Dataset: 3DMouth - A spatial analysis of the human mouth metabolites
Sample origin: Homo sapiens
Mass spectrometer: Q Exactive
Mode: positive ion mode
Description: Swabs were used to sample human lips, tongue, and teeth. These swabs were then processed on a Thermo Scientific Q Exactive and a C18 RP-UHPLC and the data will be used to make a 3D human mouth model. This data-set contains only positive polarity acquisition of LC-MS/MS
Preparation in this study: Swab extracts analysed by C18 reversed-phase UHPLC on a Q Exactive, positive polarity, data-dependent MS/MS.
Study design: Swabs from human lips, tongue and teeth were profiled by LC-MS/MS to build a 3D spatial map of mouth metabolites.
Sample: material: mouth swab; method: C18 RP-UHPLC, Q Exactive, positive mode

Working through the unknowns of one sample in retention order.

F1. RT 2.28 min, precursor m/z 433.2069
strong (>30%): 155.070 433.206 [C20H33O10+ precursor]
medium (5-30%): 83.050 [C5H7O+] 111.044 [C6H7O2+] 129.055 [C6H9O3+] 156.074 173.081 217.107 [C10H17O5+] 389.180 [C18H29O9+ loss of C2H4O]
weak (<5%): 83.086 89.024 89.060 101.060 113.060 127.075 [C7H11O2+] 133.086 137.060 174.084 199.096 218.110 261.133 345.154 390.183
Annotation: [M+H]+ of C20H32O10; best candidate, uncertain: 1,4,7,14,17,20-hexaoxacyclohexacosane-8,13,21,26-tetrone, O=C1CCCCC(=O)OCCOCCOC(=O)CCCCC(=O)OCCOCCO1. Likely class: Carboxylic acids and derivatives. Confidence 0.67.
Chance of each structure for C20H32O10 [M+H]+: 67% 1,4,7,14,17,20-hexaoxacyclohexacosane-8,13,21,26-tetrone, O=C1CCCCC(=O)OCCOCCOC(=O)CCCCC(=O)OCCOCCO1; 33% something else

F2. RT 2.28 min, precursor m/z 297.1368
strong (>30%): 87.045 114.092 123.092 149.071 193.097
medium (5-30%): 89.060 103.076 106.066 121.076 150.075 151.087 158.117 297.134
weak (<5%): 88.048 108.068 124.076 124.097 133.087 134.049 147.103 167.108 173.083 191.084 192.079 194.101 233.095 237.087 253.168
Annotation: Ion formula probably C15H21O6+. Possibly formed in the source. Some main peaks are unassigned, so the spectrum may be mixed.

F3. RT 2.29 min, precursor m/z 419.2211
strong (>30%): 123.092 [C7H11N2+]
medium (5-30%): 108.068 124.095 149.071 [C8H9N2O+] 158.120 177.094 271.155 [C15H19N4O+] 297.135 [C16H17N4O2+]
weak (<5%): 106.066 114.092 [C6H12NO+] 150.076 272.163 298.141
Annotation: [M+H]+ of C23H26N6O2; a weak lead is Cc1ccc(NC(=O)NC(C)c2ccccn2)cc1NC(=O)NC(C)c1ccccn1 or something close to it. Likely class: Benzene and substituted derivatives. Confidence 0.51.

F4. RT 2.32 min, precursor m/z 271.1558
strong (>30%): 123.092 [C7H11N2+]
medium (5-30%): 106.065 [C7H8N+] 108.070 114.092 [C6H12NO+] 116.071 124.076 [C7H10NO+] 124.095 149.071 [C8H9N2O+] 192.914 254.133 271.159 [C15H19N4O+ precursor]
weak (<5%): 84.961 100.076 103.076 115.082 121.077 135.093 155.071 156.176 158.120 163.029 181.041 186.224 210.923 214.060 245.190 248.903 266.915
Annotation: Ion C15H19N4O+, likely [M+H]+ of C15H18N4O; structure open. Confidence 0.79.
Chance of each structure for C15H18N4O [M+H]+: 16% 1,3-bis(3-amino-4-methylphenyl)urea, Cc1ccc(NC(=O)Nc2ccc(C)c(N)c2)cc1N; 14% 1,3-bis(5-amino-2-methylphenyl)urea, Cc1ccc(N)cc1NC(=O)Nc1cc(N)ccc1C; 70% something else

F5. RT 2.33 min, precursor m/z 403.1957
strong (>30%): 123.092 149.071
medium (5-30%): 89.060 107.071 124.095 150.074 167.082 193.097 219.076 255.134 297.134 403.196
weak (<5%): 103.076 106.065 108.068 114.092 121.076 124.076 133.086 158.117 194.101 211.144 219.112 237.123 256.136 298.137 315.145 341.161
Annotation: Fragments with one fitting formula: 107.071 C4H11O3+, 89.060 C4H9O2+. Formula: undetermined. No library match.

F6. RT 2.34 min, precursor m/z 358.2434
strong (>30%): 89.060 [C4H9O2+] 103.076 [C5H11O2+] 133.086 [C6H13O3+] 147.102 [C7H15O3+] 341.217 [C15H33O8+ loss of NH3]
medium (5-30%): 104.079 114.092 123.092 149.071 158.118 [C8H16NO2+] 166.100 167.118 177.112 [C8H17O4+] 193.100 342.221
weak (<5%): 87.046 90.065 107.072 122.085 124.095 134.090 148.107 149.109 150.076 168.124 175.089 192.080 297.196
Annotation: [M+NH4]+ of C15H32O8; a weak lead is COCCOCCOCCOCCOCCOCCOCCO or something close to it. Confidence 0.51.
Chance of each structure for C15H32O8 [M+NH4]+: 31% COCCOCCOCCOCCOCCOCCOCCO; 69% something else

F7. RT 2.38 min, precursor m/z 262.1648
strong (>30%): 155.070 156.076 173.081 217.107 [C10H17O5+ loss of C2H7N]
medium (5-30%): 83.050 [C5H7O+] 89.061 [C4H9O2+] 111.044 [C6H7O2+] 114.092 [C6H12NO+] 127.076 [C7H11O2+] 129.056 [C6H9O3+] 158.119 [C8H16NO2+] 174.087
weak (<5%): 81.071 83.087 85.066 87.046 100.077 101.061 102.092 112.048 113.061 [C6H9O2+] 123.118 149.072 175.087 262.166 [C12H24NO5+ precursor]
Annotation: Ion C12H24NO5+, likely [M+H]+ of C12H23NO5; structure open. A better scan would help confirm this. Confidence 0.81.

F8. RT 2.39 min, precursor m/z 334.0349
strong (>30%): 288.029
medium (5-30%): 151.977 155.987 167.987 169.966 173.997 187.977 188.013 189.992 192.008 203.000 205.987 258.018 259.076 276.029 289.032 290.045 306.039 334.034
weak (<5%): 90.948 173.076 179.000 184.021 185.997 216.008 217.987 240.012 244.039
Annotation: Likely iron adduct ion: FeC11H18O8+. Confidence 0.80.
